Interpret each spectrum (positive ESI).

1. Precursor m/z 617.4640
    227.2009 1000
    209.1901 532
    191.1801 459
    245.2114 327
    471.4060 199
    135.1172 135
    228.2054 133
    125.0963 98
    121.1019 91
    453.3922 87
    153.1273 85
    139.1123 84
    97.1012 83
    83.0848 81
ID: [M+H]+ of C34H64O9; a weak lead is CCCCCCCCCCCC(CC(=O)O)OC(=O)CC(CCCCCCCCCCC)OC1OC(C)C(O)C(O)C1O or something close to it. RT 1045 s.
Peaks: 471.4060 C28H55O5+ loss of C6H10O4; 245.2114 C14H29O3+; 227.2009 C14H27O2+; 209.1901 C14H25O+; 191.1801 C14H23+; 153.1273 C10H17O+; 139.1123 C9H15O+; 135.1172 C10H15+; 125.0963 C8H13O+; 121.1019 C9H13+; 97.1012 C7H13+; 83.0848 C6H11+
Chance of each structure for C34H64O9 [M+H]+: CCCCCCCCCCCC(CC(=O)O)OC(=O)CC(CCCCCCCCCCC)OC1OC(C)C(O)C(O)C1O (0.27); not listed (0.73)

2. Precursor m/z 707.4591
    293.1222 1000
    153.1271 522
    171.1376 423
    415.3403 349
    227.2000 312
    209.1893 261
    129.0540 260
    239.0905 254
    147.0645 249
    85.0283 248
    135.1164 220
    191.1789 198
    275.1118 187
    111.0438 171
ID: Ion C36H67O13+, likely [M+H]+ of C36H66O13; structure open. Class: Fatty Acyls. RT 872 s.
Peaks: 275.1118 C12H19O7+; 239.0905 C12H15O5+; 227.2000 C14H27O2+; 209.1893 C14H25O+; 191.1789 C14H23+; 171.1376 C10H19O2+; 153.1271 C10H17O+; 147.0645 C6H11O4+; 135.1164 C10H15+; 129.0540 C6H9O3+; 111.0438 C6H7O2+; 85.0283 C4H5O2+
Chance of each structure for C36H66O13 [M+H]+: CCCCCCCCCCCC(CC(=O)OC(CCCCCCC)CC(=O)O)OC1OC(C)C(O)C(O)C1OC1OC(C)C(O)C(O)C1O (in silico) (0.09); CCCCCCCCCCCC(CC(=O)O)OC(=O)CC(CCCCCCC)OC1OC(C)C(O)C(O)C1OC1OC(C)C(O)C(O)C1O (in silico) (0.05); not listed (0.86)

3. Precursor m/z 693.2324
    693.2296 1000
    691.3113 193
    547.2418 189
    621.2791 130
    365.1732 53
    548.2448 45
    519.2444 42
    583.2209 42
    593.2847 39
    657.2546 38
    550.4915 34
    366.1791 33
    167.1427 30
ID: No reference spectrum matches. No confident formula. Precursor loses HCl to 657.2546. Low-mass fragments fit 167.1427 C11H19O+. RT 935 s.

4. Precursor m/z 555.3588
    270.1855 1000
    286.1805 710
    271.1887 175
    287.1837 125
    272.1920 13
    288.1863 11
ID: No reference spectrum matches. Formula candidates: C28H51N4O5S+ (100% of fragment height). RT 609 s.

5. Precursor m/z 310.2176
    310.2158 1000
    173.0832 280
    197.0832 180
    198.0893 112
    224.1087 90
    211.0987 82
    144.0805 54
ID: Ion C21H28NO+, likely [M+H]+ of C21H27NO; structure open. Class: Quinolines and derivatives. RT 728 s.
Peaks: 310.2158 C21H28NO+ precursor; 211.0987 C14H13NO+•; 197.0832 C13H11NO+•; 173.0832 C11H11NO+•; 144.0805 C10H10N+ loss of C11H18O
Chance of each structure for C21H27NO [M+H]+: CCCCCCC=CC=CCc1[nH]c2ccccc2c(=O)c1C (in silico) (0.10); CCCCCCCC=CC=Cc1cc(=O)c2ccccc2n1C (in silico) (0.07); not listed (0.83)

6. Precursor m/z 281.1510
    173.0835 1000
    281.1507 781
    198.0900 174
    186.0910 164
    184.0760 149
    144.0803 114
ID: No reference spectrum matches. Formula candidates: C14H21N2O4+ (70% of fragment height). RT 741 s.

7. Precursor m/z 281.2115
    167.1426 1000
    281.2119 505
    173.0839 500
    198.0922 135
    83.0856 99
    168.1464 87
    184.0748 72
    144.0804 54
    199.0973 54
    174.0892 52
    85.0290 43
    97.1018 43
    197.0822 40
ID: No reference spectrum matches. No confident formula. Low-mass fragments fit 167.1426 C11H19O+, 83.0856 C6H11+. RT 621 s.

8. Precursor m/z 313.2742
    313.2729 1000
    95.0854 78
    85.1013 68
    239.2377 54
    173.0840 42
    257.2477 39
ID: The ion is C19H37O3+. RT 868 s.
Peaks: 313.2729 C19H37O3+ precursor; 257.2477 C16H33O2+ loss of C3H4O; 239.2377 C16H31O+ loss of C3H6O2; 95.0854 C7H11+; 85.1013 C6H13+

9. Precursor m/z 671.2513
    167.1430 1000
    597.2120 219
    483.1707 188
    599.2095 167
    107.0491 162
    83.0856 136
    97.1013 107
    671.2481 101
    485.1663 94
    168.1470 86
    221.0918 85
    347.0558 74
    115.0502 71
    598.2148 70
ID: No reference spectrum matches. No confident formula. Low-mass fragments fit 167.1430 C11H19O+, 115.0502 C4H7N2O2+, 107.0491 C7H7O+, 97.1013 C7H13+, 83.0856 C6H11+. RT 835 s.

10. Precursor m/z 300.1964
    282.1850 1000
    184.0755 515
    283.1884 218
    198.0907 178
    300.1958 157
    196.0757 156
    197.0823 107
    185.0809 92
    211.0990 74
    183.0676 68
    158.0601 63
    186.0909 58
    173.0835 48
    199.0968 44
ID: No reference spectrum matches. Formula candidates: C19H26NO2+ (53% of fragment height). The first would be C19H25NO2 as [M+H]+. If C19H26NO2+: assigned ions: 282.1850 C19H24NO+, 198.0907 C13H12NO+, 186.0909 C12H12NO+, 184.0755 C12H10NO+, 158.0601 C10H8NO+. Precursor loses H2O to 282.1850. RT 583 s.

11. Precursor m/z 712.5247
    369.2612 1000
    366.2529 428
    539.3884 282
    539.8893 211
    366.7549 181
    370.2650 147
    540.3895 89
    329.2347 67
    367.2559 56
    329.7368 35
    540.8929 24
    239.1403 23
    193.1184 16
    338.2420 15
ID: Tentative composition C42H70N3O6+. Another ion of the same compound would help confirm this. RT 770 s.

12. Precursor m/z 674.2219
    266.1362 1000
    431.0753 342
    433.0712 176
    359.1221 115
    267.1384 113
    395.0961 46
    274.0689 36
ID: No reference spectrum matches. No confident formula. RT 311 s.

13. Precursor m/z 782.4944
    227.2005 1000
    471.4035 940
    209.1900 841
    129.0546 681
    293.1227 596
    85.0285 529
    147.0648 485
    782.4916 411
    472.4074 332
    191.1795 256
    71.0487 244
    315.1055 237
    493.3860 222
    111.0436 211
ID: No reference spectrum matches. No confident formula. Low-mass fragments fit 129.0546 C6H9O3+, 111.0436 C6H7O2+, 85.0285 C4H5O2+. RT 1038 s.

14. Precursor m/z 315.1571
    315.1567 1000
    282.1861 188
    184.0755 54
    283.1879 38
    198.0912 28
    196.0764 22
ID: The ion is C17H24NaO4+. Another ion of the same compound would help confirm this. RT 646 s.

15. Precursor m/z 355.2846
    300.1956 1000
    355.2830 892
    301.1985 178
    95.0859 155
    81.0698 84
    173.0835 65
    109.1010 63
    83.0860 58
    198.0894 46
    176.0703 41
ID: Tentative composition C21H39O4+. This spectrum alone may not be enough to confirm it. Some main peaks are unassigned, so the spectrum may be mixed. RT 789 s.

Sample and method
Organism: Burkholderia
Mass spectrometer: impact
Preparation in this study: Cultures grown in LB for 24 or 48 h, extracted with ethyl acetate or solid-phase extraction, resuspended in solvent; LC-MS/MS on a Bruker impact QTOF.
Sample metadata: strain: Burkholderia multivorans CF-1; extract: ethyl acetate; time: 24 h; medium: LB
Dataset: Burkholderia trimethoprim LB
Tags: Burkholderia, Trimethoprim
